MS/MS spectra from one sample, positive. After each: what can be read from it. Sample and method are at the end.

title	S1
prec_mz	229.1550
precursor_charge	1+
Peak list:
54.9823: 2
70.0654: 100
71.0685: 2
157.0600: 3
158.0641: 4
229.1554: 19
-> C11H21N2O3+; most likely C11H20N2O3 as [M+H]+. No structure assigned. Likely class: Carboxylic acids and derivatives. (p = 0.80). RT 0.8 min.
Candidates for C11H20N2O3 [M+H]+, with the chance of each: Pro-ile, CCC(C)C(NC(=O)C1CCCN1)C(=O)O: 35%; not listed: 65%
Assigned peaks: m/z 229.1554 C11H21N2O3+ (precursor); m/z 70.0654 C4H8N+

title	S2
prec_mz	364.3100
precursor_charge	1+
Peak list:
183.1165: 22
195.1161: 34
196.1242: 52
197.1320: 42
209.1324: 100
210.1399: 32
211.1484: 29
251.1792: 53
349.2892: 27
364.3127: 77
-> No confident formula. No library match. RT 9.5 min.

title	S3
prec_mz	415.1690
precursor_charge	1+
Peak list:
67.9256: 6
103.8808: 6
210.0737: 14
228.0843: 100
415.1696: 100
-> Ion formula probably C16H28N2NaO9+. Likely class: Organooxygen compounds. (p = 0.70). RT 0.4 min.
Candidates for C16H28N2O9 [M+Na]+, with the chance of each: CC(=O)NC1CC(O)C(CO)OC1OC1C(CO)OCC(NC(C)=O)C1O: 35%; CC(=O)NC1COC(CO)C(OC2OC(CO)CC(O)C2NC(C)=O)C1O: 5%; alpha-FucpNAc-(1->3)-FucpNAc, CC(=O)NC1C(OC2C(O)C(C)OC(O)C2NC(C)=O)OC(C)C(O)C1O: 4%; not listed: 56%
Assigned peaks: m/z 415.1696 C16H28N2NaO9+ (precursor); m/z 228.0843 C8H15NNaO5+; m/z 210.0737 C8H13NNaO4+

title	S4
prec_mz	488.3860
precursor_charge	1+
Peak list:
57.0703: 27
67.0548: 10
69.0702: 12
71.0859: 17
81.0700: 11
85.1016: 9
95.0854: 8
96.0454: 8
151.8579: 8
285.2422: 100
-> Candidate ion formulas, none certain: C27H55NO4P+ (score 0.51, explains 74%). If right, neutral C27H54NO4P, [M+H]+. Under C27H55NO4P+: assigned ions: 96.0454 C5H6NO+, 95.0854 C7H11+, 85.1016 C6H13+, 81.0700 C6H9+, 71.0859 C5H11+, 69.0702 C5H9+, 67.0548 C5H7+, 57.0703 C4H9+. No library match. RT 9.6 min.

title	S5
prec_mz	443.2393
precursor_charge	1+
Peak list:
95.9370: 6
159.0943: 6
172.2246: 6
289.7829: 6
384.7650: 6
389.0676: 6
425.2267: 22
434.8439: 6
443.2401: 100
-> The ion is C24H36NaO6+. A better scan would help confirm this. RT 3.9 min.

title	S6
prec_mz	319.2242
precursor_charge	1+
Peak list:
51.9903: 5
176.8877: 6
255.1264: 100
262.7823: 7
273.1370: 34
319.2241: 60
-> Ion formula probably C18H32NaO3+. This ion alone may not settle the call. Some main peaks are unassigned, so the spectrum may be mixed. RT 6.9 min.

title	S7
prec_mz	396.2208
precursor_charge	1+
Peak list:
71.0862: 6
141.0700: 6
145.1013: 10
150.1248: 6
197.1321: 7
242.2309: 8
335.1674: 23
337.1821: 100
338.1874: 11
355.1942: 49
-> Candidate ion formulas, none certain: C21H34NO4S+ (score 0.83, explains 69%). If right, neutral C21H33NO4S, [M+H]+. Under C21H34NO4S+: fragments: 355.1942 C19H31O4S+, 337.1821 C19H29O3S+, 335.1674 C19H27O3S+, 197.1321 C15H17+, 145.1013 C11H13+, 141.0700 C11H9+, 71.0862 C5H11+. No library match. RT 7.0 min.

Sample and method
Species: Rattus norvegicus
MS platform: Q Exactive
This injection: method: C18 reverse phase, positive mode, Q Exactive; extract: 50% MeOH; material: cecum; setting: site NY
Title: CMI - SEED - Cecum Metabolomics
Keywords: rat, cecum, SEED, CMI
